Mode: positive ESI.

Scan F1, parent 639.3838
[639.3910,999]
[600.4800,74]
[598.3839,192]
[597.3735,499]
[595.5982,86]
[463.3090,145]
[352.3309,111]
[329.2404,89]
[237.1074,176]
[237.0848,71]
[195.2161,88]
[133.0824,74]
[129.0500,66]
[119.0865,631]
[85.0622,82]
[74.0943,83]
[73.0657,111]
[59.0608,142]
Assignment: Precursor loses C2H2O to 597.3735. By mass alone: 73.0657 C4H9O+, 59.0608 C2H7N2+. tR 3.0 min.

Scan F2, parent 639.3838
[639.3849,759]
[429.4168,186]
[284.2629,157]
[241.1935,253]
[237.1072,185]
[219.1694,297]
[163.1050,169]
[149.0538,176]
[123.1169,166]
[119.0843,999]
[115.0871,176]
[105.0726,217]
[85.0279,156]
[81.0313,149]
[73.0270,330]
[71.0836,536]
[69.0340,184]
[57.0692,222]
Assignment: By mass alone: 123.1169 C9H15+, 115.0871 C5H11N2O+, 73.0270 C3H5O2+, 57.0692 C4H9+. tR 3.0 min.

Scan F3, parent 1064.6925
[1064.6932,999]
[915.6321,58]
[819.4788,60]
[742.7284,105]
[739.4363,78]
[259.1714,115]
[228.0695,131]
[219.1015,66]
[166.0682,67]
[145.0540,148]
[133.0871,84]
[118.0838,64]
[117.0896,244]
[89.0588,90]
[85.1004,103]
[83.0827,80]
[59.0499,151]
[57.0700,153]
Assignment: By mass alone: 89.0588 C4H9O2+, 85.1004 C6H13+, 59.0499 C3H7O+, 57.0700 C4H9+. Often a marker: 89.0588 (polyethylene glycol unit); isomers are possible. tR 3.0 min.

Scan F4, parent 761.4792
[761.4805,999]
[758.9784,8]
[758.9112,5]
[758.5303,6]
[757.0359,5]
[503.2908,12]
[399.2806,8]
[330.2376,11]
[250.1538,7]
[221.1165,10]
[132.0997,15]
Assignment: Ion formula C41H70NaO11+; adduct and structure open. Another ion of the same compound would help confirm this. tR 3.1 min.

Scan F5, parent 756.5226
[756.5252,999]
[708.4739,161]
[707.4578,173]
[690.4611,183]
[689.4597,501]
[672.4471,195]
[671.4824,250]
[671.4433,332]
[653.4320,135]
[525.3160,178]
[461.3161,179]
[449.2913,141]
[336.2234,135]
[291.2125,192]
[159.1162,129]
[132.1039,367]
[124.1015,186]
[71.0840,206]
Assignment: By mass alone: 71.0840 C5H11+. tR 3.1 min.

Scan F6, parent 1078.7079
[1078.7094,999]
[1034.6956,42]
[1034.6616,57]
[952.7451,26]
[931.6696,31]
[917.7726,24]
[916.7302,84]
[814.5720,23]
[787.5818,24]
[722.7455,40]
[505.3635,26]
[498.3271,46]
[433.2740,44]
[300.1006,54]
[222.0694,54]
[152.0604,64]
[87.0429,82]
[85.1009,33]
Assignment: By mass alone: 87.0429 C4H7O2+, 85.1009 C6H13+. tR 3.2 min.

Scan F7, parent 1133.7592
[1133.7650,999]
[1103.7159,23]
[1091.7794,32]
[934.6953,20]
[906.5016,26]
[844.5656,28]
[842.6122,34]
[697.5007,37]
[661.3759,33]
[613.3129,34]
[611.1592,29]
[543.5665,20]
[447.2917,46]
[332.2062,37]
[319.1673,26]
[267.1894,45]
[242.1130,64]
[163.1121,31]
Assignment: Unassigned. tR 3.2 min.

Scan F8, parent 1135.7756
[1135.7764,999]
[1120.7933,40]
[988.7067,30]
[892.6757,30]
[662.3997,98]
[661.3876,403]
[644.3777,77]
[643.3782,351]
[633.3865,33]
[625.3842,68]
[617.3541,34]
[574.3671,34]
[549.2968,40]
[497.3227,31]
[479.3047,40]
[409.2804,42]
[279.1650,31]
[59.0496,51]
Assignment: By mass alone: 59.0496 C3H7O+. tR 3.4 min.

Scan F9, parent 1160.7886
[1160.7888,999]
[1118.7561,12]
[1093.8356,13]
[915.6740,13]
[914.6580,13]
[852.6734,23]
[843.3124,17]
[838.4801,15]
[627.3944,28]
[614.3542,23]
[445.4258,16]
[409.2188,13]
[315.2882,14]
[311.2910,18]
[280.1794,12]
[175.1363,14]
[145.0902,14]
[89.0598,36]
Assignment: By mass alone: 89.0598 C4H9O2+. Often a marker: 89.0598 (polyethylene glycol unit); isomers are possible. tR 3.5 min.

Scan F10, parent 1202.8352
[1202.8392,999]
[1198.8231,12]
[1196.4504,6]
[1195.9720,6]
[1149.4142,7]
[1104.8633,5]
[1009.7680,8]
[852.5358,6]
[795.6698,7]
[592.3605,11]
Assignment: Best ion formula, uncertain: C62H112N11O12+. tR 3.6 min.

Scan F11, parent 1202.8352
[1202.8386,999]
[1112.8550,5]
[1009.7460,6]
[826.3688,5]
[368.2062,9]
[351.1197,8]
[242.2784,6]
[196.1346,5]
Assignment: Best ion formula, uncertain: C62H112N11O12+. Estimated probability 0.47. tR 3.6 min.
Fragment ions: 1112.8550 C60H110N11O8+ loss of C2H2O4; 1202.8386 C62H112N11O12+ precursor

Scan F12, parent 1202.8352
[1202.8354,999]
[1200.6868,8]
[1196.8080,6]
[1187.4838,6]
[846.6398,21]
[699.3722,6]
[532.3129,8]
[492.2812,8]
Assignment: Best ion formula, uncertain: C62H112N11O12+. Estimated probability 0.47. tR 3.6 min.

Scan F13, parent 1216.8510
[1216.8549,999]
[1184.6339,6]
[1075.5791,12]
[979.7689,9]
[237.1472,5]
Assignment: Best ion formula, uncertain: C63H114N11O12+. tR 3.7 min.

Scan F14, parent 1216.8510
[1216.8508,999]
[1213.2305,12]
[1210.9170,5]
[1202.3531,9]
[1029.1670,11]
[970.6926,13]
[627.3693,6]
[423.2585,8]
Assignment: Best ion formula, uncertain: C63H114N11O12+. tR 3.7 min.

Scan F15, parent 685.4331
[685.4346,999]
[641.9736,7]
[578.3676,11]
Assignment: Ion formula C42H63NaO4P+; adduct and structure open. Another ion of the same compound would help confirm this. tR 3.7 min.

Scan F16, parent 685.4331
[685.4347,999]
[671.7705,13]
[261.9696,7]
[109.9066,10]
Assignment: Ion formula C42H63NaO4P+; adduct and structure open. Another ion of the same compound would help confirm this. tR 3.8 min.

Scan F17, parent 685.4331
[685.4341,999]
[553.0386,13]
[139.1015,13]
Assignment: Best ion formula, uncertain: C42H63NaO4P+. Another ion of the same compound would help confirm this. tR 3.8 min.

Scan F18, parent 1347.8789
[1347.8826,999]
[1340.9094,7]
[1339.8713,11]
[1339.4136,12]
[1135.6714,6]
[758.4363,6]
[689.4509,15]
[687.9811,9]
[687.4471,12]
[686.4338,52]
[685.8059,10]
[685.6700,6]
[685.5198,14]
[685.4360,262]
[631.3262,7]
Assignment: Ion formula C84H126NaO8P2+; adduct and structure open. Another ion of the same compound would help confirm this. tR 3.8 min.

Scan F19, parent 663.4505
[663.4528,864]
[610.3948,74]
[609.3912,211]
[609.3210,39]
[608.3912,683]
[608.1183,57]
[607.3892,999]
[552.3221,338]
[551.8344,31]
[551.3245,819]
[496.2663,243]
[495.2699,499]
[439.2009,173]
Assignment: Likely Tris(2,4-di-tert-butylphenyl)phosphate, CC(C)(C)c1ccc(OP(=O)(Oc2ccc(C(C)(C)C)cc2C(C)(C)C)Oc2ccc(C(C)(C)C)cc2C(C)(C)C)c(C(C)(C)C)c1 (C42H63O4P, [M+H]+). Likely class: Organic phosphoric acids and derivatives. Estimated probability 0.88. tR 3.8 min.
Fragment ions: 439.2009 C26H32O4P+; 551.3245 C34H48O4P+ loss of C8H16; 607.3892 C38H56O4P+ loss of C4H8; 663.4528 C42H64O4P+ precursor
Structure candidates for C42H63O4P [M+H]+, most likely first: 88% Tris(2,4-di-tert-butylphenyl)phosphate, CC(C)(C)c1ccc(OP(=O)(Oc2ccc(C(C)(C)C)cc2C(C)(C)C)Oc2ccc(C(C)(C)C)cc2C(C)(C)C)c(C(C)(C)C)c1; 12% something else

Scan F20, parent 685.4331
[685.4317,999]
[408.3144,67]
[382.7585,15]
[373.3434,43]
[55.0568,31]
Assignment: Ion C42H63NaO4P+, likely [M+Na]+ of C42H63O4P; structure open. Another ion of the same compound would help confirm this. Estimated probability 0.82. tR 3.8 min.

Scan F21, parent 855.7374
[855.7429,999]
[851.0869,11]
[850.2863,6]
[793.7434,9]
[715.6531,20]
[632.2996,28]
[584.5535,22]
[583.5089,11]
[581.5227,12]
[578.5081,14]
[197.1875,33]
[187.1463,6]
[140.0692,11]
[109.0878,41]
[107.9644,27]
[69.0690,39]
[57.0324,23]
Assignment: By mass alone: 69.0690 C5H9+, 57.0324 C3H5O+. tR 3.9 min.

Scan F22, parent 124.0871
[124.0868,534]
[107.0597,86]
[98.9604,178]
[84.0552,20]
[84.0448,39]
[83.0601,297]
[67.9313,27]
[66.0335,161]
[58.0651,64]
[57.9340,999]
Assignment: Best ion formula, uncertain: C6H10N3+. Much of the strong signal is not assigned to this ion. tR 4.0 min.

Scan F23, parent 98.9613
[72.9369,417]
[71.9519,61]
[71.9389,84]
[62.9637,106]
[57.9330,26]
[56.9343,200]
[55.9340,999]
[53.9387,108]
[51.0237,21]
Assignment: Likely inorganic or metal-containing ion. Estimated probability 0.80. tR 4.1 min.

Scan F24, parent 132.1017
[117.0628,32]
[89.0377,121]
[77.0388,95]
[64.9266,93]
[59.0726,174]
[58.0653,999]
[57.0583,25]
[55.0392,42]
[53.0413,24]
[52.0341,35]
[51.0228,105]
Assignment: Ion C6H14NO2+, likely [M+H]+ of C6H13NO2; structure open. Estimated probability 0.72. tR 4.1 min.
Fragment ions: 51.0228 C4H3+ loss of C2H11NO2; 58.0653 C3H8N+ loss of C3H6O2
Structure candidates, most likely first: 16% Alanine betaine, CC(C(=O)[O-])[N+](C)(C)C as [M+H]+; 7% (2-methoxy-2-oxoethyl)-trimethylazanium, COC(=O)C[N+](C)(C)C as [M]+; 4% Beta-alanine betaine, C[N+](C)(C)CCC(=O)[O-] as [M+H]+; 4% (3-hydroxy-2-oxopropyl)-trimethylazanium, C[N+](C)(C)CC(=O)CO as [M]+; 69% something else

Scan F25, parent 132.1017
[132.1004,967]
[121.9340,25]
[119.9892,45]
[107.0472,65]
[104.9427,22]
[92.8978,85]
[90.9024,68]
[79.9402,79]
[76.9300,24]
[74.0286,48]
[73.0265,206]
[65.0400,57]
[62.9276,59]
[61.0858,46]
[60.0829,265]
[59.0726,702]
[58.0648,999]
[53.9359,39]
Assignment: [M+H]+ of C6H13NO2; probably Beta-alanine betaine, C[N+](C)(C)CCC(=O)[O-] or a near isomer. This scan alone may not settle the call. Estimated probability 0.72. tR 4.1 min.
Fragment ions: 58.0648 C3H8N+ dimethyliminium; 65.0400 C5H5+ loss of CH9NO2; 73.0265 C3H5O2+ loss of C3H9N; 132.1004 C6H14NO2+ precursor
Structure candidates for C6H13NO2 [M+H]+, most likely first: 72% Beta-alanine betaine, C[N+](C)(C)CCC(=O)[O-]; 28% something else

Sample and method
Organism: Antarctic bacteria
Mass spectrometer: Agilent QTOF
Study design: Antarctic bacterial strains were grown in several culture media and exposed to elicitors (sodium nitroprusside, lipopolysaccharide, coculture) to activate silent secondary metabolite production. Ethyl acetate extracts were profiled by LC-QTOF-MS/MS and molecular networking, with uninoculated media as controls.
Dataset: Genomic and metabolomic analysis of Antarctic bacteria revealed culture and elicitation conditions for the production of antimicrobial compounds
Keywords: Metabolome, Antarctic, Bacteria
Repository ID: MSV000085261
